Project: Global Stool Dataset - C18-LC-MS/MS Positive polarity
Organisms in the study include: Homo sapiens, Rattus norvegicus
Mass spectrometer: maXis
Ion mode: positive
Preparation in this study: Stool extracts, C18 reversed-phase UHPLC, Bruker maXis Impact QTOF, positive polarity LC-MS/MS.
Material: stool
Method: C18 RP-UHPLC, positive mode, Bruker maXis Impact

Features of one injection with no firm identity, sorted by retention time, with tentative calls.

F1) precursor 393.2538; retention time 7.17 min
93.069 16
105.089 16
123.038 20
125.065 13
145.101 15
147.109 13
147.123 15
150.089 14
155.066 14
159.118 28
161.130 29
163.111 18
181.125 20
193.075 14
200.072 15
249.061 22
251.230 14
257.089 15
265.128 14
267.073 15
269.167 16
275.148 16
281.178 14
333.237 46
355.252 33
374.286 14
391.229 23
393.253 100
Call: Low-mass fragments fit 147.123 C5H15N4O+, 145.101 C11H13+.

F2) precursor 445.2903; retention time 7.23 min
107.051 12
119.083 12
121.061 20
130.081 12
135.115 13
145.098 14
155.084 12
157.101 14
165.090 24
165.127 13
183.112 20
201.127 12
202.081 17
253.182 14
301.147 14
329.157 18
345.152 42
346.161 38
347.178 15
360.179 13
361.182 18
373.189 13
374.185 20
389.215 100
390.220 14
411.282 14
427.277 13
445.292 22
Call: Mass differences fit H2O to 427.277. Low-mass fragments fit 157.101 C12H13+.

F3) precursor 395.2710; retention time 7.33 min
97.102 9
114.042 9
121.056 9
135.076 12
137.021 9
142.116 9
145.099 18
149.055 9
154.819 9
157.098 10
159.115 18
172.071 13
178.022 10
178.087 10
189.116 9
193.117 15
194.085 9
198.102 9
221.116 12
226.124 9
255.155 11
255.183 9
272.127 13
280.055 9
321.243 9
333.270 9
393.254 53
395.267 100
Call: Low-mass fragments fit 97.102 C7H13+.

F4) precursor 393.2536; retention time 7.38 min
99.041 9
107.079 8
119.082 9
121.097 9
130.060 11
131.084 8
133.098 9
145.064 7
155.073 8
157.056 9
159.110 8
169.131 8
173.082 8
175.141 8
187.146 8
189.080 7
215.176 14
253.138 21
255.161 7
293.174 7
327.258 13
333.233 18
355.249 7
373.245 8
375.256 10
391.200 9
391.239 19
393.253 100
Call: Mass differences fit HF to 373.245, C2H4O2 to 333.233.

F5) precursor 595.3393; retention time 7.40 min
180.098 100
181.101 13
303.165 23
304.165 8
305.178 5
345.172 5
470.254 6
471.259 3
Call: Ion formula probably C33H45N4O6+. The selected precursor is its M+2 isotope peak.

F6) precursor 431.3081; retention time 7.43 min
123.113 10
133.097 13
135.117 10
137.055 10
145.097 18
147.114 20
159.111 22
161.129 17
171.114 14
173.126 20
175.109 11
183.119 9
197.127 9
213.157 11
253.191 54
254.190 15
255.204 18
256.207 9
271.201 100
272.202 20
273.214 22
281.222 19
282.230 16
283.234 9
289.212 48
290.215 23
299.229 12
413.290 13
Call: Low-mass fragments fit 135.117 C10H15+.

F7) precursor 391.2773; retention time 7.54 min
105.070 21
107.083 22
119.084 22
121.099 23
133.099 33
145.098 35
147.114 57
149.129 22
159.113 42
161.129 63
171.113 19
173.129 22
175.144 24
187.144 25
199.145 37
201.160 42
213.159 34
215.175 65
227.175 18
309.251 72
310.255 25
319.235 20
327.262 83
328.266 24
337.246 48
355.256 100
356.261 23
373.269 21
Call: Mass differences fit 2 H2O to 355.256, 3 H2O to 337.246, CH2O2 + H2O to 327.262. Low-mass fragments fit 105.070 C8H9+. Formula candidates: C19H39N2O6+ (score 0.13, explains 77%).

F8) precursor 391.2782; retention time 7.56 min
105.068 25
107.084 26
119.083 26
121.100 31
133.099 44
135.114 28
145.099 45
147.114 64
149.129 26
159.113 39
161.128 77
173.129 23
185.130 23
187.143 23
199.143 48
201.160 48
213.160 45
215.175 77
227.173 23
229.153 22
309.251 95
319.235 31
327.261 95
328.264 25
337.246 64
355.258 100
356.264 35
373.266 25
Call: Mass differences fit H2O to 373.266, 2 H2O to 355.258, 3 H2O to 337.246, CH2O2 + H2O to 327.261. Formula candidates: C19H39N2O6+ (score 0.28, explains 83%).

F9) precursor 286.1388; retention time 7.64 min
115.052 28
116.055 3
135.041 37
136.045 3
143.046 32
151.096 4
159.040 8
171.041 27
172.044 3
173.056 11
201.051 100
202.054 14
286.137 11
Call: Formula candidates: C12H20N3O5+ (score 0.22, explains 69%).

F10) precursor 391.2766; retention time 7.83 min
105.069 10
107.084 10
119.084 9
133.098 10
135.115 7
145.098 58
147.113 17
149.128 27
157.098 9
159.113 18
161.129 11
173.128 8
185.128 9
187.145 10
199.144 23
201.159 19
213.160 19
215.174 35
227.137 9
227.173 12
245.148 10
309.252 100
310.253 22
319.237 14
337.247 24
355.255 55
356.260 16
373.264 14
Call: Mass differences fit H2O to 373.264, 2 H2O to 355.255, 3 H2O to 337.247. Formula candidates: C19H39N2O6+ (score 0.14, explains 77%).

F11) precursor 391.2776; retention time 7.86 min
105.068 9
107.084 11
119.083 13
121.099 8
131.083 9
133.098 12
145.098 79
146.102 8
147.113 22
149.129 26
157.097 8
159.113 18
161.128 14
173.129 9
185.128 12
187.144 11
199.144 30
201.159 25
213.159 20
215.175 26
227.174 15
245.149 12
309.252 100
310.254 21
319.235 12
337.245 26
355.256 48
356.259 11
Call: Mass differences fit 2 H2O to 355.256, 3 H2O to 337.245.

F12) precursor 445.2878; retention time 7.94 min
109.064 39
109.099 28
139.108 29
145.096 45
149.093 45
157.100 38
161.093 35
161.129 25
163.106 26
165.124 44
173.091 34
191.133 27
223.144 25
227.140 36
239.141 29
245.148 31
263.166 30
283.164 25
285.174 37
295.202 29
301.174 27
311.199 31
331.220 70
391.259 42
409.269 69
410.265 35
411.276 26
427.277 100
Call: Mass differences fit H2O to 427.277. Low-mass fragments fit 145.096 C6H13N2O2+. Formula candidates: C18H37N8O5+ (score 0.11, explains 91%).

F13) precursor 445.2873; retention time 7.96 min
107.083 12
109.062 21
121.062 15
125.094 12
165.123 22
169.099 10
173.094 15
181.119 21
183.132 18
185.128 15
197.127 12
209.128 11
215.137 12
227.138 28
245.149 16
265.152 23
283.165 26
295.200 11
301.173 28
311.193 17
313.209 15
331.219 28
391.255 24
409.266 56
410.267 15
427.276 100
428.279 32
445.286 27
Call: Mass differences fit H2O to 427.276, 2 H2O to 409.266, 3 H2O to 391.255.

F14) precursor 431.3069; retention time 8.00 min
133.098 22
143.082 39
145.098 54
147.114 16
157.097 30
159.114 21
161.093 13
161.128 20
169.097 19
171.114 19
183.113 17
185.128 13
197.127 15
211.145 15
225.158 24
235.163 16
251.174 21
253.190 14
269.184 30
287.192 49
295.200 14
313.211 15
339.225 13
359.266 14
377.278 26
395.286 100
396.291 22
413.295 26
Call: Mass differences fit H2O to 413.295, 2 H2O to 395.286.

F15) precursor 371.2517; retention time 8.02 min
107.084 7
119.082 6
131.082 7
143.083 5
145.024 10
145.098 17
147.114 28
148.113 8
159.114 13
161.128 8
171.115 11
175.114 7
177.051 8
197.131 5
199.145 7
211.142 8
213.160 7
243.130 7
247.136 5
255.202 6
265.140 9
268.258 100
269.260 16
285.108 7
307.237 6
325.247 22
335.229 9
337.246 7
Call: Mass differences fit CH2O2 to 325.247. Low-mass fragments fit 148.113 C10H14N+.
